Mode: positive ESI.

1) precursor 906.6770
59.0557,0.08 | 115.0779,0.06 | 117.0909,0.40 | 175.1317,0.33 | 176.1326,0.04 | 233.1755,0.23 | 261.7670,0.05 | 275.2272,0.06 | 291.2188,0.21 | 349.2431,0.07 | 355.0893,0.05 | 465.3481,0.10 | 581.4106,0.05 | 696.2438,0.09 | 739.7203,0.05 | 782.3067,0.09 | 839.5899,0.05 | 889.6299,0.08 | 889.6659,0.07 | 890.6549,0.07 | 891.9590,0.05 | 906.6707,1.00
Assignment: Tentative composition C45H96NO16+. (p = 0.74). Retention 643 s.
Assigned peaks: 117.0909 C6H13O2+; 175.1317 C9H19O3+; 233.1755 C12H25O4+; 355.0893 C12H19O12+; 465.3481 C35H45+; 906.6707 C45H96NO16+ (precursor)

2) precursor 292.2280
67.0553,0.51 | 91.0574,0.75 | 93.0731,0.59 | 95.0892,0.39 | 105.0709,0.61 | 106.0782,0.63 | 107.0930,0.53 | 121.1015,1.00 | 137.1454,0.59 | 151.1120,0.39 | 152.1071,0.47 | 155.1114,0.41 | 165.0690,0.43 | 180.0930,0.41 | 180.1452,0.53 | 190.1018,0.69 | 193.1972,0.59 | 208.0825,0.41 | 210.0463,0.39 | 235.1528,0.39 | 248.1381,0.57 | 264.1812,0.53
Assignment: Tentative composition C18H30NO2+. Retention 623 s.

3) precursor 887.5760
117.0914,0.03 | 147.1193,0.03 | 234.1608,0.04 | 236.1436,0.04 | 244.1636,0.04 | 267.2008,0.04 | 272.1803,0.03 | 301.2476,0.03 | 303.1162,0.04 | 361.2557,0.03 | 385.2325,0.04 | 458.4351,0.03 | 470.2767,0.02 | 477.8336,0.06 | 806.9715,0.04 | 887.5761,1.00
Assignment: Tentative composition C45H84NaO15+. This ion alone may not settle the call. Retention 792 s.

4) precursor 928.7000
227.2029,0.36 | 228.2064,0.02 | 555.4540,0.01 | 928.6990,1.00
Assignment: Tentative composition C48H98NO15+. Retention 801 s.

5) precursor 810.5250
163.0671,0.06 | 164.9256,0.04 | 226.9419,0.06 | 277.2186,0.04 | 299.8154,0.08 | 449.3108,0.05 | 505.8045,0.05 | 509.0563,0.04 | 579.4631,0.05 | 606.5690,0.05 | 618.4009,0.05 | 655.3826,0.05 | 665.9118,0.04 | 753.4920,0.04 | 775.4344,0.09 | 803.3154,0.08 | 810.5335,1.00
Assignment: Tentative composition C42H78NNaO10P+. Retention 719 s.

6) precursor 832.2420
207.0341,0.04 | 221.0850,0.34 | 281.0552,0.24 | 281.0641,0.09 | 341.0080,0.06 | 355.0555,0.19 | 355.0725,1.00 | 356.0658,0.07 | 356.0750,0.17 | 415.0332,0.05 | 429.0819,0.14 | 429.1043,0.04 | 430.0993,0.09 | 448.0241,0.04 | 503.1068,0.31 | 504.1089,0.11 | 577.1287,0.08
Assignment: Reads as siloxane background ion. This scan alone may not settle the call. (p = 0.93). Retention 992 s.

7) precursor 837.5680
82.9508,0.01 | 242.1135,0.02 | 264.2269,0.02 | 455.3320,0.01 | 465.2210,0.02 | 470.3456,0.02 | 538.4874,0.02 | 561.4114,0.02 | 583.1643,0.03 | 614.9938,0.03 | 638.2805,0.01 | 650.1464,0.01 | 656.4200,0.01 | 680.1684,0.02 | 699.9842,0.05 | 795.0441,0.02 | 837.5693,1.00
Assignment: Tentative composition C42H86KO13+. This ion alone may not settle the call. Retention 780 s.

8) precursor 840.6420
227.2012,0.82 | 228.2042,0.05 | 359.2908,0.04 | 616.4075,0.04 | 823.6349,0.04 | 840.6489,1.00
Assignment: Likely CCCCCCCCCCCC(=O)OCCOCCOCCOCCOCCOCCOCCOCCOCCOCCOC(=O)CCCCCCCCCCC or a close isomer (C44H86O13, [M+NH4]+). (p = 0.76). Retention 805 s.
Structure candidates for C44H86O13 [M+NH4]+, most likely first: CCCCCCCCCCCC(=O)OCCOCCOCCOCCOCCOCCOCCOCCOCCOCCOC(=O)CCCCCCCCCCC (0.76); other (0.24)
Assigned peaks: 227.2012 C14H27O2+; 840.6489 C44H90NO13+ (precursor)

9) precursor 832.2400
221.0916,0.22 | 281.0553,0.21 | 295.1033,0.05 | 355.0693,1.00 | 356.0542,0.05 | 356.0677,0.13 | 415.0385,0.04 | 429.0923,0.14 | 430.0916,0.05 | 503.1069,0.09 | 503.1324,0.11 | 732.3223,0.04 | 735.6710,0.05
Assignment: Reads as siloxane background ion. This scan alone may not settle the call. (p = 0.93). Retention 959 s.

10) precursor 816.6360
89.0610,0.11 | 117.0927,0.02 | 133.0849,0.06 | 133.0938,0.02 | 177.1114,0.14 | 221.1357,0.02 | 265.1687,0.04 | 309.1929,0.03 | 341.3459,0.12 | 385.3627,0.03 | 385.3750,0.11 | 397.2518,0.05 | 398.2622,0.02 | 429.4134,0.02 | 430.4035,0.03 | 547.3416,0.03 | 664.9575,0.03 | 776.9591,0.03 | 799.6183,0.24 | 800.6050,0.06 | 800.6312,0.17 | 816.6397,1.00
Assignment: Tentative composition C42H90NO13+. (p = 0.64). Retention 779 s.
Assigned peaks: 89.0610 C4H9O2+; 133.0849 C6H13O3+; 177.1114 C8H17O4+; 430.4035 C29H52NO+; 799.6183 C42H87O13+ (loss of NH3); 800.6050 C41H86NO13+ (loss of CH4); 816.6397 C42H90NO13+ (precursor)

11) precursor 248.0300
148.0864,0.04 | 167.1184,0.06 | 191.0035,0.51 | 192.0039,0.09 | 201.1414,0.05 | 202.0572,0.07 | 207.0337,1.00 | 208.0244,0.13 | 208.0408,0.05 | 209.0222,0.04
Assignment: Reads as siloxane background ion. (p = 0.95). Retention 822 s.

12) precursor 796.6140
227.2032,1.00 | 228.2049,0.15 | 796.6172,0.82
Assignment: Tentative composition C42H86NO12+. This scan alone may not settle the call. Some main peaks are unassigned, so the spectrum may be mixed. Retention 807 s.

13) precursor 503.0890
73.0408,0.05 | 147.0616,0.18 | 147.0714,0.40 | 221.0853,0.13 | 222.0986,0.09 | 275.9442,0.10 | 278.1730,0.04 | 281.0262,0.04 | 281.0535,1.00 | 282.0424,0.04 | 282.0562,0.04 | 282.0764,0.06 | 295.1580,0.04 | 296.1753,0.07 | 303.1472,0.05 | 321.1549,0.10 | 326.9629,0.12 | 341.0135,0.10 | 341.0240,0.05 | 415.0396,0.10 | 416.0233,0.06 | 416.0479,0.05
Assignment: Reads as siloxane background ion. (p = 0.95). Retention 876 s.

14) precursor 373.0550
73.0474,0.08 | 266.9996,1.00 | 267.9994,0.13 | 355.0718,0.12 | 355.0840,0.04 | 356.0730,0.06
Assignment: Reads as siloxane background ion. (p = 0.95). Retention 668 s.

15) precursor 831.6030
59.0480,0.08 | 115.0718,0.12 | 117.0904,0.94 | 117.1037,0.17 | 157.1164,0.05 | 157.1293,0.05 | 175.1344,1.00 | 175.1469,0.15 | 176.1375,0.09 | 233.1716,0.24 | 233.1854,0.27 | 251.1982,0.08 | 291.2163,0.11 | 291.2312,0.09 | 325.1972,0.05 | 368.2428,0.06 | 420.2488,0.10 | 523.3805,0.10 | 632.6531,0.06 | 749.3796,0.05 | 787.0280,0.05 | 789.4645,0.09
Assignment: Likely CC(O)COC(C)COC(C)COC(C)COC(C)COC(C)COC(C)COC(C)COC(C)COC(C)COC(C)COC(C)COC(C)COC(C)CO (C42H86O15, [M+H]+). (p = 0.73). Retention 622 s.
Structure candidates for C42H86O15 [M+H]+, most likely first: CC(O)COC(C)COC(C)COC(C)COC(C)COC(C)COC(C)COC(C)COC(C)COC(C)COC(C)COC(C)COC(C)COC(C)CO (0.73); other (0.27)
Assigned peaks: 59.0480 C3H7O+; 117.0904 C6H13O2+; 175.1344 C9H19O3+; 175.1469 C13H19+; 251.1982 C16H27O2+; 291.2163 C15H31O5+; 291.2312 C19H31O2+; 325.1972 C25H25+; 523.3805 C27H55O9+

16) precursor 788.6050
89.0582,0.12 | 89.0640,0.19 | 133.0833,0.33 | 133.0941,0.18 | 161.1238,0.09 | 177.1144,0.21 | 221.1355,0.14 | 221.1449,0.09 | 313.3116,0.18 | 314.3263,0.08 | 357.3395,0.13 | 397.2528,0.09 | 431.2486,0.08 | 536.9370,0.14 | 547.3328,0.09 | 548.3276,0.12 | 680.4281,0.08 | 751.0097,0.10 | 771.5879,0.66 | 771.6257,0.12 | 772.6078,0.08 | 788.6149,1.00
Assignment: Tentative composition C40H86NO13+. Retention 738 s.

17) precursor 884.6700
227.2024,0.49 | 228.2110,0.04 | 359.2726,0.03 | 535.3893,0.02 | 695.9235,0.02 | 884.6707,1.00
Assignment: Likely CCCCCCCCCCCC(=O)OCCOCCOCCOCCOCCOCCOCCOCCOCCOCCOCCOC(=O)CCCCCCCCCCC or a close isomer (C46H90O14, [M+NH4]+). This scan alone may not settle the call. (p = 0.73). Retention 802 s.
Structure candidates for C46H90O14 [M+NH4]+, most likely first: CCCCCCCCCCCC(=O)OCCOCCOCCOCCOCCOCCOCCOCCOCCOCCOCCOC(=O)CCCCCCCCCCC (0.73); other (0.27)
Assigned peaks: 227.2024 C14H27O2+; 359.2726 C27H35+; 535.3893 C28H55O9+; 884.6707 C46H94NO14+ (precursor)

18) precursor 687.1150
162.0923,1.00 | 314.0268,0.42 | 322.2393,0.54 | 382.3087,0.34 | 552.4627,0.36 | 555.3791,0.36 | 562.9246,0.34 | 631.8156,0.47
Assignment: Tentatively tranimilast, CS(=O)(=O)Nc1ccc(C(=O)OC(Cc2c(Cl)c[n+]([O-])cc2Cl)c2ccc(OC(F)F)c(OCC3CC3)c2)cc1OCC1CC1 or a related isomer (C30H30Cl2F2N2O8S, [M+H]+). (p = 0.65). Retention 958 s.
Structure candidates for C30H30Cl2F2N2O8S [M+H]+, most likely first: tranimilast, CS(=O)(=O)Nc1ccc(C(=O)OC(Cc2c(Cl)c[n+]([O-])cc2Cl)c2ccc(OC(F)F)c(OCC3CC3)c2)cc1OCC1CC1 (0.40); other (0.60)

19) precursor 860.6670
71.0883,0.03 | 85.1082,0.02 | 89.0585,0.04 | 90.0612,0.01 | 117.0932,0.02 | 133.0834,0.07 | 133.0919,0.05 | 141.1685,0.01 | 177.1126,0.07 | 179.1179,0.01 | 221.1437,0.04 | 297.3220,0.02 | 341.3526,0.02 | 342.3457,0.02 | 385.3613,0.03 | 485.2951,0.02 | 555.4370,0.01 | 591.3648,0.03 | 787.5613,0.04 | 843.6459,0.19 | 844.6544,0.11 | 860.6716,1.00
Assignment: Tentative composition C44H94NO14+. The call may need more than this one scan. Retention 778 s.

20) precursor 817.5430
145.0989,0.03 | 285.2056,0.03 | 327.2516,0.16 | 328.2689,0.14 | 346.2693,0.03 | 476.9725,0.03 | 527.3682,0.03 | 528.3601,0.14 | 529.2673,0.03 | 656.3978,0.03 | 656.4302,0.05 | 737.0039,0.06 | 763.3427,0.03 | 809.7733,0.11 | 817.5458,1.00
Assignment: Tentative composition C42H82KO12+. This ion alone may not settle the call. Retention 808 s.

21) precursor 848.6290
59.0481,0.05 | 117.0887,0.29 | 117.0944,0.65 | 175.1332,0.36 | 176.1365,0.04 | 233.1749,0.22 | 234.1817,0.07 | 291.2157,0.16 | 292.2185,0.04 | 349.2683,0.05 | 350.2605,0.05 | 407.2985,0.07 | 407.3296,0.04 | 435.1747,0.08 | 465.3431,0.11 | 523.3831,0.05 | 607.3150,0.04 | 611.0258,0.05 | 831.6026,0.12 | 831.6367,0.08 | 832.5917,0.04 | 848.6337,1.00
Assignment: Likely formula C42H86O15 ([M+NH4]+, ion C42H90NO15+). Likely class: Organooxygen compounds. This scan alone may not settle the call. (p = 0.81). Retention 621 s.
Structure candidates for C42H86O15 [M+NH4]+, most likely first: CC(O)COC(C)COC(C)COC(C)COC(C)COC(C)COC(C)COC(C)COC(C)COC(C)COC(C)COC(C)COC(C)COC(C)CO (0.37); other (0.63)
Assigned peaks: 59.0481 C3H7O+; 175.1332 C9H19O3+; 233.1749 C12H25O4+; 291.2157 C15H31O5+; 407.3296 C29H43O+; 465.3431 C24H49O8+; 831.6026 C42H87O15+ (loss of NH3); 832.5917 C41H86NO15+ (loss of CH4); 848.6337 C42H90NO15+ (precursor)

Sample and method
Source given for the study: cover crops
Study design: Root exudates of about 19 cover crop species were profiled by untapped LC-MS/MS in data-dependent acquisition mode. Each species has about three replicates, alongside pooled QC and blank samples. The design supports comparing exudate profiles between species.
Preparation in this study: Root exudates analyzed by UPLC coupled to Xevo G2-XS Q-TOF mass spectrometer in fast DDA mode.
Material: root exudate
Project: CoverCrop RootExudates LCMS/MS DDA
Keywords: cover crops
